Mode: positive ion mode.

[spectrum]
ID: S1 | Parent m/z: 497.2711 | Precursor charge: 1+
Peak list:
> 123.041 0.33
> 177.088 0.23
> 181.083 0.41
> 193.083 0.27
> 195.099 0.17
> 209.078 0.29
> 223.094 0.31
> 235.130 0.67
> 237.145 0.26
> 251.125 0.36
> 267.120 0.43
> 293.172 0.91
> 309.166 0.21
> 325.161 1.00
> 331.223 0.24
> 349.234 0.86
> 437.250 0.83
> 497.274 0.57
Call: Neutral losses: C2H4O2 to 437.250. Formula candidates: C24H42NaO9+ (score 0.26, explains 100%). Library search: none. Retention 6.8 min.

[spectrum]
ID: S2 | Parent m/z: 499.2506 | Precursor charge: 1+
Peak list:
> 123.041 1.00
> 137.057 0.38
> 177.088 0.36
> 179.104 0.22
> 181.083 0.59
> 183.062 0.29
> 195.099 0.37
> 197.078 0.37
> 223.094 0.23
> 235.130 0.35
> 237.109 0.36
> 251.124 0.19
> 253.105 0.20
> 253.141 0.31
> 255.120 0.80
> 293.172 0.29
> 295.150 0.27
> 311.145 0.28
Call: Best ion formula, uncertain: C23H40NaO10+. This ion alone may not settle the call. Estimated probability 0.65. Retention 7.2 min.
Fragment ions: 137.057 C6H10NaO2+; 177.088 C9H14NaO2+; 179.104 C9H16NaO2+; 181.083 C8H14NaO3+; 183.062 C7H12NaO4+; 195.099 C9H16NaO3+; 197.078 C8H14NaO4+; 223.094 C10H16NaO4+; 235.130 C12H20NaO3+; 237.109 C11H18NaO4+; 251.124 C12H20NaO4+; 253.141 C12H22NaO4+; 255.120 C11H20NaO5+; 293.172 C15H26NaO4+; 295.150 C14H24NaO5+; 311.145 C14H24NaO6+

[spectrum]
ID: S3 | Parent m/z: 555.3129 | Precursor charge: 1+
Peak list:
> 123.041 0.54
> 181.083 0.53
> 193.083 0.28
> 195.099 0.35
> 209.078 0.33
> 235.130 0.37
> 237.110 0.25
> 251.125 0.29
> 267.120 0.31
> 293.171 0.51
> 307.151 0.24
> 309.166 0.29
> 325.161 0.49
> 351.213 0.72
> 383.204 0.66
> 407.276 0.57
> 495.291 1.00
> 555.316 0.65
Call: Neutral losses: C2H4O2 to 495.291. Formula candidates: C27H48NaO10+ (score 0.13, explains 96%). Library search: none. Retention 7.3 min.

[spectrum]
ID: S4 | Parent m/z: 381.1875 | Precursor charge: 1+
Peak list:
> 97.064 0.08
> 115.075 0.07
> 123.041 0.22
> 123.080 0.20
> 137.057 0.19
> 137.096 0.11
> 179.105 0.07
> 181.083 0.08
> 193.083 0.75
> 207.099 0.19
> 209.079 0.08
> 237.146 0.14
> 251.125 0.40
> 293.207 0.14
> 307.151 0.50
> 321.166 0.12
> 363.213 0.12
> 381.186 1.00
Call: Best ion formula, uncertain: C18H30NaO7+. Estimated probability 0.62. Retention 6.9 min.
Fragment ions: 97.064 C6H9O+; 115.075 C6H11O2+; 123.080 C8H11O+; 137.057 C6H10NaO2+; 137.096 C9H13O+; 179.105 C11H15O2+; 181.083 C8H14NaO3+; 193.083 C9H14NaO3+; 207.099 C10H16NaO3+; 209.079 C11H13O4+; 237.146 C12H22NaO3+; 251.125 C12H20NaO4+; 293.207 C16H30NaO3+; 307.151 C15H24NaO5+; 321.166 C16H26NaO5+; 381.186 C18H30NaO7+ (precursor)

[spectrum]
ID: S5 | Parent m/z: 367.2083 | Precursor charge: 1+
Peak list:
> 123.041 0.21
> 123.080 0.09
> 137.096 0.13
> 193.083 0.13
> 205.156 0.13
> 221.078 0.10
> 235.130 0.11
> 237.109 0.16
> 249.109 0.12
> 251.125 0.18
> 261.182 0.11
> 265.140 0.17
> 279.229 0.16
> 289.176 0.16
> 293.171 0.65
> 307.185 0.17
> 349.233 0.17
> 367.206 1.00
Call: Likely formula C18H32O6 ([M+Na]+, ion C18H32NaO6+). Estimated probability 0.86. Retention 7.2 min.
Fragment ions: 123.080 C8H11O+; 137.096 C9H13O+; 193.083 C9H14NaO3+; 205.156 C12H22NaO+; 221.078 C10H14NaO4+; 235.130 C12H20NaO3+; 237.109 C11H18NaO4+; 249.109 C12H18NaO4+; 251.125 C12H20NaO4+; 261.182 C15H26NaO2+; 265.140 C13H22NaO4+; 279.229 C16H32NaO2+; 289.176 C16H26NaO3+; 293.171 C15H26NaO4+; 367.206 C18H32NaO6+ (precursor)

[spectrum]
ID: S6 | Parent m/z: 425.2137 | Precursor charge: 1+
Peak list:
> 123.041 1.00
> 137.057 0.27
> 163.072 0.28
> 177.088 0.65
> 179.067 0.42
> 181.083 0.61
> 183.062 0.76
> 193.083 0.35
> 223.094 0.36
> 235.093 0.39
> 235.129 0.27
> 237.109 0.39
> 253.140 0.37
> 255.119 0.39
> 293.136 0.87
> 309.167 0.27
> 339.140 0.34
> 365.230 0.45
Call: Formula candidates: C20H34NaO8+ (score 0.28, explains 100%). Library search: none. Retention 7.2 min.

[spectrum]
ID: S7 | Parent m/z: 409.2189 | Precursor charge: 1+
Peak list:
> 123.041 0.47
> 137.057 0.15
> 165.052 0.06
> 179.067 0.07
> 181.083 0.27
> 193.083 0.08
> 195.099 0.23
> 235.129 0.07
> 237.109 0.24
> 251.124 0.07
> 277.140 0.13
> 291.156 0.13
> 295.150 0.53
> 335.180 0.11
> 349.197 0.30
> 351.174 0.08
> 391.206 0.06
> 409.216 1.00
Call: Likely formula C20H34O7 ([M+Na]+, ion C20H34NaO7+). Estimated probability 0.80. Retention 7.1 min.
Fragment ions: 137.057 C6H10NaO2+; 165.052 C7H10NaO3+; 179.067 C8H12NaO3+; 181.083 C8H14NaO3+; 193.083 C9H14NaO3+; 195.099 C9H16NaO3+; 235.129 C12H20NaO3+; 237.109 C11H18NaO4+; 251.124 C12H20NaO4+; 277.140 C14H22NaO4+; 291.156 C15H24NaO4+; 295.150 C14H24NaO5+; 349.197 C18H30NaO5+; 391.206 C20H32NaO6+; 409.216 C20H34NaO7+ (precursor)

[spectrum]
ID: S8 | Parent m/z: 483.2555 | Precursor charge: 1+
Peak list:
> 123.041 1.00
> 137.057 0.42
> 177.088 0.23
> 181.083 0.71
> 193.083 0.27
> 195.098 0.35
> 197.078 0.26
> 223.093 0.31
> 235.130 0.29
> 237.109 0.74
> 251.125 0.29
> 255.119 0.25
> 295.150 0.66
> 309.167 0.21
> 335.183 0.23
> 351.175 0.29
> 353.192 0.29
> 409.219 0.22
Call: Formula candidates: C23H40NaO9+ (score 0.26, explains 100%). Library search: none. Retention 7.2 min.

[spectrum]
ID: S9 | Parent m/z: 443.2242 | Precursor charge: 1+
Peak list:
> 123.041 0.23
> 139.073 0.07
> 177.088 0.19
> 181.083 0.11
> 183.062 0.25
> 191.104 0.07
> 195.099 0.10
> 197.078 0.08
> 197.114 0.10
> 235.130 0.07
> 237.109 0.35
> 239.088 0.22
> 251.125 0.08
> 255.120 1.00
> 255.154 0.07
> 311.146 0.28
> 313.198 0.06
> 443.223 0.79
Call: Best ion formula, uncertain: C20H36NaO9+. This ion alone may not settle the call. Estimated probability 0.78. Retention 7.2 min.
Fragment ions: 139.073 C6H12NaO2+; 177.088 C9H14NaO2+; 181.083 C8H14NaO3+; 183.062 C7H12NaO4+; 191.104 C10H16NaO2+; 195.099 C9H16NaO3+; 197.078 C8H14NaO4+; 197.114 C9H18NaO3+; 235.130 C12H20NaO3+; 237.109 C11H18NaO4+; 239.088 C10H16NaO5+; 251.125 C12H20NaO4+; 255.120 C11H20NaO5+; 311.146 C14H24NaO6+; 313.198 C15H30NaO5+; 443.223 C20H36NaO9+ (precursor)

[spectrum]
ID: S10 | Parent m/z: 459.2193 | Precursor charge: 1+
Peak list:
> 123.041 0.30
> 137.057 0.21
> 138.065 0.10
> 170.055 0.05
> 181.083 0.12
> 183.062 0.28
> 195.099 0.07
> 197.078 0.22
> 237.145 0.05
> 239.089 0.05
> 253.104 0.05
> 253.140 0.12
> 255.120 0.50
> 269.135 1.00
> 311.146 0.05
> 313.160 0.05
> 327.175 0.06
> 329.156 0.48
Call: Best ion formula, uncertain: C20H36NaO10+. Estimated probability 0.59. Retention 7.1 min.
Fragment ions: 137.057 C6H10NaO2+; 181.083 C8H14NaO3+; 183.062 C7H12NaO4+; 195.099 C9H16NaO3+; 197.078 C8H14NaO4+; 237.145 C12H22NaO3+; 239.089 C10H16NaO5+; 253.104 C11H18NaO5+; 253.140 C12H22NaO4+; 255.120 C11H20NaO5+; 269.135 C12H22NaO5+; 311.146 C14H24NaO6+; 313.160 C14H26NaO6+; 329.156 C14H26NaO7+

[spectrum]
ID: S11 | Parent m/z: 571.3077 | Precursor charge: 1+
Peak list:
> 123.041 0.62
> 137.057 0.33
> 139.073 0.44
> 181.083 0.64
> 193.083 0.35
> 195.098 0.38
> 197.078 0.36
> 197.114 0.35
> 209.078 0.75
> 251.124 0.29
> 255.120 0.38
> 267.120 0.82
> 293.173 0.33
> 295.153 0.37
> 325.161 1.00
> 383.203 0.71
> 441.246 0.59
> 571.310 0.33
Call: Formula candidates: C27H48NaO11+ (score 0.29, explains 100%). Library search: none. Retention 7.2 min.

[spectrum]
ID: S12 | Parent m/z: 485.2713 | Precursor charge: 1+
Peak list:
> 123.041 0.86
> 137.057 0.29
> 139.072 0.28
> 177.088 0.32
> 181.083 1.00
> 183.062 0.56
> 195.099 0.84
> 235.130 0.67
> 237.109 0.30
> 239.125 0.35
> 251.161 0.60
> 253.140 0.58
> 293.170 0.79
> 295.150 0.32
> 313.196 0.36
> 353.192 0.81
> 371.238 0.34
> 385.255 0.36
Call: Likely formula C23H42O9 ([M+Na]+, ion C23H42NaO9+). Estimated probability 0.80. Retention 6.8 min.
Fragment ions: 137.057 C6H10NaO2+; 139.072 C6H12NaO2+; 177.088 C9H14NaO2+; 181.083 C8H14NaO3+; 183.062 C7H12NaO4+; 195.099 C9H16NaO3+; 235.130 C12H20NaO3+; 237.109 C11H18NaO4+; 239.125 C11H20NaO4+; 251.161 C13H24NaO3+; 253.140 C12H22NaO4+; 293.170 C15H26NaO4+; 295.150 C14H24NaO5+; 313.196 C15H30NaO5+; 353.192 C17H30NaO6+; 371.238 C18H36NaO6+; 385.255 C19H38NaO6+

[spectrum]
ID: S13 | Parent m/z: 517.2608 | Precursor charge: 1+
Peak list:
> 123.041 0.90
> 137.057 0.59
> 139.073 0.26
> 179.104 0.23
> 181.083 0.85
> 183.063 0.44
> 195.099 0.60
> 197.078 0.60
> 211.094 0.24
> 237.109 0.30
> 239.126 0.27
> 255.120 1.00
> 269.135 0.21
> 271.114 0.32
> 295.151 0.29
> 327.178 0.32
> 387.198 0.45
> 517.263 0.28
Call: Formula candidates: C23H42NaO11+ (score 0.37, explains 100%). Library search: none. Retention 7.1 min.

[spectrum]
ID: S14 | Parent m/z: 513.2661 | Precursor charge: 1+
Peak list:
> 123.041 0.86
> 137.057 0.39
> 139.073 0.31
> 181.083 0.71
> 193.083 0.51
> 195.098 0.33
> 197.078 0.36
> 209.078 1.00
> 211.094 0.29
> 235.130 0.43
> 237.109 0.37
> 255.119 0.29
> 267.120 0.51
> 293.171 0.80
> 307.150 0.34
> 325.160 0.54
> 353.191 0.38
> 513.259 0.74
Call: Formula candidates: C24H42NaO10+ (score 0.31, explains 100%). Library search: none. Retention 7.1 min.

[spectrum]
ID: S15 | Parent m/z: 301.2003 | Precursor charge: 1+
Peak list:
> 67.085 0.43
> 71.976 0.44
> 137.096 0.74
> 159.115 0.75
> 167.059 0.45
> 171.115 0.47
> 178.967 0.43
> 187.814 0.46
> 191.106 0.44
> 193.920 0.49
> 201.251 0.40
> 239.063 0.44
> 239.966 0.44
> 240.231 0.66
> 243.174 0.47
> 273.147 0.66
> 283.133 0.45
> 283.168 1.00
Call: Best ion formula, uncertain: C16H29O5+. This ion alone may not settle the call. Retention 7.0 min.

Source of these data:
Instrument: LTQ Orbitrap Elite
Run type: standard
Material: sea spray aerosol on filter
Project: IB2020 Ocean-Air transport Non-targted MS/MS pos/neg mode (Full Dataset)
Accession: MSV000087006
